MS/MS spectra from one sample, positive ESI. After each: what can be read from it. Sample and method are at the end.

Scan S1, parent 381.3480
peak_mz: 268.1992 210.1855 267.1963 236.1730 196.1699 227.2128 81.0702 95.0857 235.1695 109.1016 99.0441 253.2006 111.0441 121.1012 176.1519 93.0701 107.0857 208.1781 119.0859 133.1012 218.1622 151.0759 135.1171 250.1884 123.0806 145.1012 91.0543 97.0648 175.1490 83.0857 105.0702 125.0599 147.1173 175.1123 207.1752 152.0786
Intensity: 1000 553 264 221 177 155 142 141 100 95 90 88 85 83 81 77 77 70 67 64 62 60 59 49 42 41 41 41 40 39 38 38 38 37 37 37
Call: By mass alone: 151.0759 C9H11O2+, 135.1171 C10H15+, 133.1012 C10H13+, 121.1012 C9H13+, 119.0859 C9H11+, 111.0441 C6H7O2+, 109.1016 C8H13+, 107.0857 C8H11+, 99.0441 C5H7O2+, 95.0857 C7H11+, 93.0701 C7H9+, 81.0702 C6H9+. Formula: undetermined. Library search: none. Eluted at 637 s.

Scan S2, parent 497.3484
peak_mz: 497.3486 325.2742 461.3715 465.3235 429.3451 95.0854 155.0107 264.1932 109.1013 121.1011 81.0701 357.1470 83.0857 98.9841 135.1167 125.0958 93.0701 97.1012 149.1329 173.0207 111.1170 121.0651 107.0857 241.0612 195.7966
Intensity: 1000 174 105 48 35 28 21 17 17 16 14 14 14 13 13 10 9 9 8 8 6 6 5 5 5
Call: Tentative composition C28H49O7+. Another ion of the same compound would help confirm this. Eluted at 645 s.

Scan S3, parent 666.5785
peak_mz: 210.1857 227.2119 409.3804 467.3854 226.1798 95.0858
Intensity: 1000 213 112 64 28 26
assignment: [C13H24NO+] [C13H27N2O+] [C25H49N2O2+] [C27H51N2O4+] - -
Call: Tentative composition C39H76N3O5+. Another ion of the same compound would help confirm this. Eluted at 691 s.

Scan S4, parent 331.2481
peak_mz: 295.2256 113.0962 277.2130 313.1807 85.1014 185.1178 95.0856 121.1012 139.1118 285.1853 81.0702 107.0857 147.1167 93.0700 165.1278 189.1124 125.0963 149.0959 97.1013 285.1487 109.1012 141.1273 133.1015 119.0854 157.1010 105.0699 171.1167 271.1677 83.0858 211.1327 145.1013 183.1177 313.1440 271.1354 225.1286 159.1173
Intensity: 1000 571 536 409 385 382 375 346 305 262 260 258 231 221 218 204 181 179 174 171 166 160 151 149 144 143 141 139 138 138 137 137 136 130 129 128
assignment: - [C7H13O+] - - [C6H13+] [C10H17O3+] [C7H11+] [C9H13+] [C9H15O+] - [C6H9+] [C8H11+] [C11H15+] [C7H9+] [C11H17O+] [C9H17O4+] [C8H13O+] [C10H13O+] [C7H13+] - [C8H13+] [C9H17O+] [C10H13+] [C9H11+] [C12H13+] [C8H9+] [C13H15+] - [C6H11+] - [C11H13+] - - - - [C12H15+]
Call: Ion C18H35O5+, likely [M+H]+ of C18H34O5; structure open. Eluted at 497 s.

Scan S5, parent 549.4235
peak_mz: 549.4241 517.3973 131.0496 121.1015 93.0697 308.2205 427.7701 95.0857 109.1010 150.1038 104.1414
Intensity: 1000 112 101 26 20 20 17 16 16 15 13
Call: Precursor loses CH4O to 517.3973. By mass alone: 121.1015 C9H13+, 109.1010 C8H13+, 95.0857 C7H11+, 93.0697 C7H9+. Formula: undetermined. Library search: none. Eluted at 650 s.

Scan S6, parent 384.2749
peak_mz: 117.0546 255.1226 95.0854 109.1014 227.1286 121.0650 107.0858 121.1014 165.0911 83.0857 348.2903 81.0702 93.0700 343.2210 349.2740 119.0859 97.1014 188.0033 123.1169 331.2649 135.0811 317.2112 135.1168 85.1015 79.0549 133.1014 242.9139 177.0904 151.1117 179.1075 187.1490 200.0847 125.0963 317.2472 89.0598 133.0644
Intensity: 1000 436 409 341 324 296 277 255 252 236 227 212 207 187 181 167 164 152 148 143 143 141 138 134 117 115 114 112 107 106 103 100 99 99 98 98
assignment: [C5H9O3+] [C13H19O5+] [C7H11+] [C8H13+] [C12H19O4+] [C8H9O+] [C8H11+] [C9H13+] [C10H13O2+] [C6H11+] - [C6H9+] [C7H9+] - - [C9H11+] [C7H13+] - [C9H15+] - [C9H11O+] [C20H29O3+ loss of CH9NO2] [C10H15+] [C6H13+] [C6H7+] [C10H13+] - [C11H13O2+] [C10H15O+] [C11H15O2+] [C14H19+] - [C8H13O+] - - [C9H9O+]
Call: Ion C21H38NO5+, likely [M+NH4]+ of C21H34O5; structure open. Eluted at 652 s.

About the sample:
Source given for the study: environmental samples
Instrument: Q Exactive
Method: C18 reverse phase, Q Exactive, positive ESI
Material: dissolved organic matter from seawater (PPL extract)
Extract: solid phase extraction (PPL), methanol
Dataset: Lab ETNP 2017 and 2018
